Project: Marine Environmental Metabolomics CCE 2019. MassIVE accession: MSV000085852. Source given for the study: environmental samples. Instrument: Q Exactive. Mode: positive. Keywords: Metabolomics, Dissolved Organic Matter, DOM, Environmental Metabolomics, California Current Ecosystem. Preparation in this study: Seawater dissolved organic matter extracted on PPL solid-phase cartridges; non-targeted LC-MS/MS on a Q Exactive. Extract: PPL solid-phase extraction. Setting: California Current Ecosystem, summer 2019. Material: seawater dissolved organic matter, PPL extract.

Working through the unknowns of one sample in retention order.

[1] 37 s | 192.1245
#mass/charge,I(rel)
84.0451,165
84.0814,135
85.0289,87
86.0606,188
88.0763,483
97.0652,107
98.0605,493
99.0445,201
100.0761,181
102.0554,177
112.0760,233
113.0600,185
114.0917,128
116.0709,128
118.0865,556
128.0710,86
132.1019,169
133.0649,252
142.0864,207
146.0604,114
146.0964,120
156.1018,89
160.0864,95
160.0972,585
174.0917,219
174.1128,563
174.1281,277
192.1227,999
By mass alone: 174.1128 C8H16NO3+, 160.0972 C7H14NO3+, 146.0964 C10H12N+, 132.1019 C6H14NO2+, 118.0865 C5H12NO2+, 116.0709 C5H10NO2+, 114.0917 C6H12NO+, 102.0554 C4H8NO2+, 100.0761 C5H10NO+, 88.0763 C4H10NO+, 86.0606 C4H8NO+, 84.0814 C5H10N+. Possible markers: 84.0814 (lysine or pipecolate immonium).

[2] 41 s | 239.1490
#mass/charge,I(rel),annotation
87.0448,19,
89.0603,999,C4H9O2+ (piece *CCOCCO)
107.0707,21,
119.0858,11,
133.0655,11,
133.0861,436,C6H13O3+ (piece *CCOCCOCCO)
150.0912,10,
151.0967,37,
177.1128,33,
179.1068,10,
193.0988,19,
194.0811,13,
195.1252,18,
221.0944,34,
221.1308,28,
222.0579,11,
[M+H]+ of C10H22O6, probably pentaethylene glycol, OCCOCCOCCOCCOCCO. Likely class: Organooxygen compounds. Confidence 0.84.
Candidates for C10H22O6 [M+H]+, with the chance of each: pentaethylene glycol, OCCOCCOCCOCCOCCO 0.84; not listed 0.16

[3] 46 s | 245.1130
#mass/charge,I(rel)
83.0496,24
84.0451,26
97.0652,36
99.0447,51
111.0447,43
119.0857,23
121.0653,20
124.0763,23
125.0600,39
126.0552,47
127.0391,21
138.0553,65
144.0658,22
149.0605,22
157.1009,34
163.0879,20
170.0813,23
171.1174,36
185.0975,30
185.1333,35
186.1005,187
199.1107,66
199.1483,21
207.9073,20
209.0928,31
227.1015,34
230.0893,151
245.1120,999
Losses from the precursor: 2 H2O to 209.0928, C2H5NO2 to 170.0813. By mass alone: 171.1174 C13H15+, 170.0813 C8H12NO3+, 144.0658 C6H10NO3+, 138.0553 C7H8NO2+, 127.0391 C6H7O3+, 126.0552 C6H8NO2+, 125.0600 C7H9O2+, 124.0763 C7H10NO+, 119.0857 C9H11+, 111.0447 C6H7O2+, 99.0447 C5H7O2+, 97.0652 C6H9O+, 83.0496 C5H7O+.

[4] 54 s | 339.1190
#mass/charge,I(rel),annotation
96.0450,61,C5H6NO+
98.0605,72,C5H8NO+
111.0445,72,C6H7O2+
124.0758,81,C7H10NO+
137.0599,59,C8H9O2+
159.0814,94,C11H11O+
160.0973,84,C7H14NO3+
161.0984,123,
173.0963,58,C12H13O+
176.0705,79,C10H10NO2+
201.0915,69,C13H13O2+
215.0702,80,C13H11O3+
215.1075,58,C14H15O2+
229.0862,62,C14H13O3+
232.0966,73,C13H14NO3+
249.0879,60,C12H13N2O4+ (C3H6O3 lost)
261.0857,64,C10H15NO7+•
275.0999,161,C11H17NO7+•
276.0865,58,C14H14NO5+ (CH5NO2 lost)
293.1123,188,
303.0952,86,
303.1289,92,
304.0835,76,
321.1078,444,
321.1438,183,
322.0959,162,
322.1331,98,
339.1192,999,C15H19N2O7+ (precursor)
Tentative composition C15H19N2O7+. Confidence 0.82.

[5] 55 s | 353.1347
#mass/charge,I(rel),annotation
83.0500,65,C5H7O+
99.0447,49,C5H7O2+
107.0496,55,C7H7O+
110.0604,61,C6H8NO+
111.0443,52,C6H7O2+
126.0550,53,C6H8NO2+
136.0765,65,C8H10NO+
147.0809,59,C10H11O+
149.0598,51,C9H9O2+
152.0706,79,C8H10NO2+
174.1131,55,C8H16NO3+
215.1069,67,C14H15O2+
229.1224,53,C15H17O2+
243.1019,65,C15H15O3+
246.1117,50,
263.1028,67,C13H15N2O4+ (C3H6O3 lost)
289.1153,82,
304.1045,138,
307.0899,107,
307.1291,110,C15H19N2O5+ (CH2O2 lost)
308.1145,49,C15H18NO6+ (CH3NO lost)
317.1096,131,
318.1013,52,
335.0857,190,
335.1233,348,
335.1591,87,
336.1090,132,C16H18NO7+ (NH3 lost)
353.1352,999,C16H21N2O7+ (precursor)
Tentative composition C16H21N2O7+. A better scan would help confirm this. Confidence 0.83.

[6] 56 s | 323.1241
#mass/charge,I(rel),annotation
85.0291,35,C4H5O2+
87.0448,44,C4H7O2+
95.0498,33,C6H7O+
110.0607,43,C6H8NO+
111.0447,50,C6H7O2+
135.0805,33,C9H11O+
145.1009,29,
159.0809,30,C11H11O+
161.0958,31,C11H13O+
175.0755,29,C11H11O2+
191.1183,60,C11H15N2O+
199.1120,34,C14H15O+
216.1033,30,C13H14NO2+
217.0861,30,C13H13O3+
217.1226,31,C14H17O2+
259.1054,49,C11H17NO6+•
261.1244,35,C14H17N2O3+ (CH2O3 lost)
263.1033,32,C13H15N2O4+ (C2H4O2 lost)
277.0834,39,C13H13N2O5+ (C2H6O lost)
277.1174,129,
278.1022,34,C14H16NO5+ (CH3NO lost)
287.1009,47,
288.0852,36,
305.0778,39,
305.1133,242,C15H17N2O5+ (H2O lost)
305.1486,92,
306.1003,57,
323.1250,999,C15H19N2O6+ (precursor)
Tentative composition C15H19N2O6+. Confidence 0.63.

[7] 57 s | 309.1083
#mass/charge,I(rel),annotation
83.0498,53,C5H7O+
85.0290,43,C4H5O2+
87.0449,37,C4H7O2+
97.0290,36,C5H5O2+
97.0653,37,C6H9O+
110.0602,37,C6H8NO+
111.0447,61,C6H7O2+
145.1015,36,
161.0965,35,C11H13O+
175.1115,42,C12H15O+
202.0860,41,C12H12NO2+
217.1213,42,
219.1133,39,C12H15N2O2+ (C2H2O4 lost)
245.0920,56,C13H13N2O3+ (CH2O2 + H2O lost)
246.1129,44,
247.1082,65,C13H15N2O3+ (CH2O3 lost)
263.1024,133,C13H15N2O4+ (CH2O2 lost)
265.1190,70,C13H17N2O4+ (CO2 lost)
265.1559,52,
273.0872,58,C14H13N2O4+ (2 H2O lost)
273.1199,56,
274.0720,35,C14H12NO5+ (H2O + NH3 lost)
291.0628,35,
291.0982,311,C14H15N2O5+ (H2O lost)
291.1337,167,
292.0825,110,C14H14NO6+ (NH3 lost)
292.1195,71,
309.1095,999,C14H17N2O6+ (precursor)
C14H17N2O6+; most likely C14H16N2O6 as [M+H]+. No structure assigned. Confidence 0.82.
Candidates for C14H16N2O6 [M+H]+, with the chance of each: Indicaxanthin, O=C([O-])C1=CC(=CC=[N+]2CCCC2C(=O)O)CC(C(=O)O)N1 0.10; not listed 0.90

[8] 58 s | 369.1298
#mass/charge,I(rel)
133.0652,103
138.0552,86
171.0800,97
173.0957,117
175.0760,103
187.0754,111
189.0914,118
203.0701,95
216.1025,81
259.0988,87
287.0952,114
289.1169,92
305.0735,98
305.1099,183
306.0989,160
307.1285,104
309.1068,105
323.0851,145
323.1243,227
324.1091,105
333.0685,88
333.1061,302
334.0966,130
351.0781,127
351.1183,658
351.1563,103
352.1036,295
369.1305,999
Tentative composition C17H25N2O3S2+. A better scan would help confirm this.

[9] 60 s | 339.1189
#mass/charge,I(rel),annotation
95.0499,63,C6H7O+
110.0607,66,C6H8NO+
119.0858,59,C9H11+
124.0762,64,C7H10NO+
161.0965,84,C11H13O+
190.0868,59,C11H12NO2+
201.0914,71,C13H13O2+
232.0988,59,
248.0932,68,C13H14NO4+ (C2H5NO3 lost)
259.1083,59,C14H15N2O3+ (CH4O4 lost)
261.0879,65,C13H13N2O4+ (C2H6O3 lost)
265.1190,57,C13H17N2O4+ (C2H2O3 lost)
275.1036,138,C14H15N2O4+ (CH2O2 + H2O lost)
275.1379,86,
276.0881,66,C14H14NO5+ (CH5NO2 lost)
276.1235,76,
277.1185,121,C14H17N2O4+ (CH2O3 lost)
279.0979,81,C13H15N2O5+ (C2H4O2 lost)
293.1122,206,
303.0964,165,
303.1321,107,
304.0828,68,C15H14NO6+ (H2O + NH3 lost)
321.0700,83,
321.1082,546,C15H17N2O6+ (H2O lost)
321.1453,153,
322.0940,180,
322.1363,125,
339.1194,999,C15H19N2O7+ (precursor)
C15H19N2O7+; most likely C15H18N2O7 as [M+H]+. No structure assigned. Confidence 0.85.

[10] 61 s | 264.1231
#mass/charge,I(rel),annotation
83.0498,16,C5H7O+
84.0451,15,C4H6NO+
85.0290,18,C4H5O2+
86.0609,14,C4H8NO+
95.0496,14,C6H7O+
110.0607,15,C6H8NO+
111.0443,21,C6H7O2+
126.0549,18,C6H8NO2+
128.0708,18,C6H10NO2+
144.0657,22,C6H10NO3+
156.1021,13,C8H14NO2+
190.0863,15,C11H12NO2+ (C3H6O2 lost)
196.0966,15,C10H14NO3+ (C4H4O lost)
202.1228,22,C13H16NO+ (CH2O3 lost)
204.1019,17,C12H14NO2+ (C2H4O2 lost)
214.1077,17,C10H16NO4+ (C4H2 lost)
218.0815,26,C12H12NO3+ (C2H6O lost)
218.1177,48,C13H16NO2+ (CH2O2 lost)
220.0961,13,
220.1337,20,C13H18NO2+ (CO2 lost)
228.1023,14,C14H14NO2+ (2 H2O lost)
228.1230,16,
229.0711,14,
232.1171,16,
246.0766,29,
246.1118,65,
246.1499,18,
264.1237,999,C14H18NO4+ (precursor)
The ion is C14H18NO4+. Confidence 0.97.

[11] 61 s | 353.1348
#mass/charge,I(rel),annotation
83.0498,48,C5H7O+
85.0292,45,C4H5O2+
95.0497,56,C6H7O+
111.0446,49,C6H7O2+
135.0807,50,C9H11O+
136.0758,55,C8H10NO+
164.0705,50,C9H10NO2+
173.0967,57,C12H13O+
189.0910,49,C12H13O2+
201.0916,58,C13H13O2+
218.0809,53,C12H12NO3+
243.1019,57,C15H15O3+
274.1077,51,C15H16NO4+ (CH5NO3 lost)
289.0752,66,
289.1187,113,C15H17N2O4+ (CH2O2 + H2O lost)
291.0981,57,C14H15N2O5+ (C2H6O2 lost)
291.1342,85,C15H19N2O4+ (CH2O3 lost)
293.1133,80,C14H17N2O5+ (C2H4O2 lost)
307.0905,94,
307.1277,110,
317.0748,47,
317.1116,136,
318.1002,99,
335.0866,185,
335.1241,376,C16H19N2O6+ (H2O lost)
335.1595,70,
336.1096,131,
353.1349,999,C16H21N2O7+ (precursor)
Tentative composition C16H21N2O7+. Confidence 0.85.

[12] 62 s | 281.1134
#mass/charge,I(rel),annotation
99.0444,35,C5H7O2+
107.0860,37,C8H11+
119.0859,38,C9H11+
123.0802,47,C8H11O+
133.1013,41,C10H13+
145.1015,36,
161.0961,41,C11H13O+
175.0750,39,C11H11O2+
175.1124,48,C12H15O+
189.0905,34,C12H13O2+ (CH4N2O3 lost)
189.1278,37,
192.1020,34,C11H14NO2+ (C2H3NO3 lost)
217.1003,33,
217.1218,37,
218.0823,41,C12H12NO3+ (CH5NO2 lost)
219.1140,52,C12H15N2O2+ (CH2O3 lost)
221.0956,33,
235.1082,83,C12H15N2O3+ (CH2O2 lost)
236.0911,38,
237.1236,40,C12H17N2O3+ (CO2 lost)
245.0927,63,C13H13N2O3+ (2 H2O lost)
245.1307,109,
263.0678,44,
263.1034,323,C13H15N2O4+ (H2O lost)
263.1387,131,
264.0888,75,
264.1240,36,
281.1151,999,C13H17N2O5+ (precursor)
The ion is C13H17N2O5+. A better scan would help confirm this. Confidence 0.97.

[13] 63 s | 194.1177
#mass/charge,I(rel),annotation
79.0553,17,
82.9341,21,
85.0288,16,
86.0968,43,C5H12N+
91.0547,18,C7H7+
99.0441,16,
107.0496,39,C7H7O+ (C4H9NO lost)
118.9544,15,
124.0759,24,C7H10NO+ (C4H6O lost)
135.0443,430,C8H7O2+ (C3H9N lost)
136.0755,15,
141.9704,32,
142.9778,45,
148.0757,64,C9H10NO+ (C2H6O lost)
148.1122,15,
149.0599,18,C9H9O2+ (C2H7N lost)
149.1078,15,
150.0915,28,C9H12NO+ (C2H4O lost)
152.0701,19,C8H10NO2+ (C3H6 lost)
153.0154,19,
166.0857,55,C9H12NO2+ (C2H4 lost)
170.9733,65,
171.0260,26,
175.1194,26,
176.0340,18,
176.0693,55,
176.1061,63,
194.1177,999,C11H16NO2+ (precursor)
C11H16NO2+; most likely C11H15NO2 as [M+H]+. No structure assigned. A better scan would help confirm this. Confidence 0.80.

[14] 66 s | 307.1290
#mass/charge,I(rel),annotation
95.0497,17,C6H7O+
111.0446,17,C6H7O2+
145.1017,20,
159.1169,23,C12H15+
163.0755,14,C10H11O2+
173.0956,15,C12H13O+
175.1122,20,C12H15O+
183.1182,15,C14H15+
189.0904,16,
215.1425,15,
216.1029,15,C13H14NO2+ (C2H5NO3 lost)
219.1140,17,C12H15N2O2+ (C3H4O3 lost)
233.1512,14,
243.1138,15,C14H15N2O2+ (CH2O2 + H2O lost)
243.1383,24,
245.0910,15,
245.1291,36,C14H17N2O2+ (CH2O3 lost)
247.1077,17,C13H15N2O3+ (C2H4O2 lost)
261.0862,19,
261.1231,49,C14H17N2O3+ (CH2O2 lost)
261.1477,19,
262.1057,14,
263.1385,17,
271.1054,23,
289.0820,40,
289.1177,105,
289.1495,25,
307.1297,999,C15H19N2O5+ (precursor)
C15H19N2O5+; most likely C15H18N2O5 as [M+H]+. No structure assigned. Confidence 0.80.

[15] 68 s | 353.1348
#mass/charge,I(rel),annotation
107.0862,45,C8H11+
110.0604,46,C6H8NO+
119.0861,49,C9H11+
152.0707,52,C8H10NO2+
173.0959,58,C12H13O+
175.1123,45,C12H15O+
244.0988,58,
246.1133,51,C14H16NO3+
247.0980,50,C14H15O4+
261.1134,52,C15H17O4+ (CH4N2O3 lost)
279.0931,45,
289.0796,60,
289.1164,113,C12H19NO7+•
290.1035,66,C15H16NO5+ (CH5NO2 lost)
291.0991,51,C14H15N2O5+ (C2H6O2 lost)
291.1344,50,C15H19N2O4+ (CH2O3 lost)
293.1127,101,
307.0914,138,
307.1292,109,C15H19N2O5+ (CH2O2 lost)
308.1178,55,
317.0764,55,
317.1112,114,
317.1448,51,
318.1004,94,
335.0868,161,
335.1244,503,C16H19N2O6+ (H2O lost)
336.1076,118,C16H18NO7+ (NH3 lost)
353.1354,999,C16H21N2O7+ (precursor)
Tentative composition C16H21N2O7+. A better scan would help confirm this. Confidence 0.81.

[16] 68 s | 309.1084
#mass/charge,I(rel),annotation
83.0498,45,C5H7O+
85.0292,48,C4H5O2+
87.0446,50,C4H7O2+
96.0450,37,C5H6NO+
105.0705,47,C8H9+
110.0606,49,C6H8NO+
111.0444,67,C6H7O2+
124.1125,65,C8H14N+
174.0912,38,C11H12NO+
189.0912,43,C12H13O2+
218.0826,38,C12H12NO3+ (C2H5NO3 lost)
219.1152,76,
245.0922,79,C13H13N2O3+ (CH2O2 + H2O lost)
246.0768,75,C13H12NO4+ (CH5NO2 lost)
246.1133,38,
247.1084,74,C13H15N2O3+ (CH2O3 lost)
247.1457,41,
248.0920,53,C13H14NO4+ (CH3NO2 lost)
249.0870,45,C12H13N2O4+ (C2H4O2 lost)
263.1023,131,C13H15N2O4+ (CH2O2 lost)
265.1195,51,C13H17N2O4+ (CO2 lost)
273.0872,115,C14H13N2O4+ (2 H2O lost)
274.0714,62,C14H12NO5+ (H2O + NH3 lost)
291.0978,436,C14H15N2O5+ (H2O lost)
291.1340,288,
292.0821,111,C14H14NO6+ (NH3 lost)
292.1211,57,
309.1092,999,C14H17N2O6+ (precursor)
C14H17N2O6+; most likely C14H16N2O6 as [M+H]+. No structure assigned. Confidence 0.83.
Candidates for C14H16N2O6 [M+H]+, with the chance of each: Indicaxanthin, O=C([O-])C1=CC(=CC=[N+]2CCCC2C(=O)O)CC(C(=O)O)N1 0.10; not listed 0.90

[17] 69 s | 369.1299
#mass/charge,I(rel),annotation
116.0706,109,C5H10NO2+
126.0554,104,C6H8NO2+
145.1014,130,
162.0908,124,C10H12NO+
187.0757,106,C12H11O2+
197.0960,103,C14H13O+
201.0916,107,C13H13O2+
208.0611,115,C10H10NO4+
216.1025,119,C13H14NO2+
217.0860,157,C13H13O3+
234.1136,102,C13H16NO3+
243.1013,115,C15H15O3+
259.0977,185,C15H15O4+
262.1075,104,C14H16NO4+
287.0936,165,
305.0701,115,
305.1103,293,C12H19NO8+•
306.0970,199,C15H16NO6+ (CH5NO2 lost)
307.1295,125,C15H19N2O5+ (CH2O3 lost)
309.1069,157,
323.1244,319,C15H19N2O6+ (CH2O2 lost)
333.1061,429,
334.0952,224,
351.0783,125,
351.1189,951,C16H19N2O7+ (H2O lost)
351.1560,124,
352.1052,505,
369.1301,999,C16H21N2O8+ (precursor)
Tentative composition C16H21N2O8+. A better scan would help confirm this. Confidence 0.82.

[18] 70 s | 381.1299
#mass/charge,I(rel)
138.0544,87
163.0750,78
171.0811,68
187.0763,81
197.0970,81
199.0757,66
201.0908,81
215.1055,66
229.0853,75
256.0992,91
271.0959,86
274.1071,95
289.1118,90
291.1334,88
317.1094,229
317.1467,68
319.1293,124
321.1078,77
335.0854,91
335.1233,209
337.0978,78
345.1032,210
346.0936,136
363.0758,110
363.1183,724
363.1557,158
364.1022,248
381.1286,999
Tentative composition C17H21N2O8+. A better scan would help confirm this.

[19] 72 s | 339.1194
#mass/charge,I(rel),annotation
105.0701,53,C8H9+
124.0762,64,C7H10NO+
145.1016,69,
161.0968,66,C11H13O+
187.1111,54,
188.1071,50,C12H14NO+
190.0858,59,C11H12NO2+
191.0704,53,C11H11O3+
201.0919,63,C13H13O2+
215.0706,60,C13H11O3+
229.0867,51,C14H13O3+
232.0982,61,C13H14NO3+
247.1081,73,C13H15N2O3+ (C2H4O4 lost)
248.0918,63,C13H14NO4+ (C2H5NO3 lost)
249.1249,55,C13H17N2O3+ (C2H2O4 lost)
259.1084,67,C14H15N2O3+ (CH4O4 lost)
275.1041,138,C14H15N2O4+ (CH2O2 + H2O lost)
279.0973,106,C13H15N2O5+ (C2H4O2 lost)
279.1334,56,
293.1127,205,
294.0995,58,
295.1297,58,C14H19N2O5+ (CO2 lost)
303.0963,126,
321.1083,508,C15H17N2O6+ (H2O lost)
321.1447,165,
322.0938,209,C15H16NO7+ (NH3 lost)
322.1332,104,
339.1192,999,C15H19N2O7+ (precursor)
C15H19N2O7+; most likely C15H18N2O7 as [M+H]+. No structure assigned. Confidence 0.85.
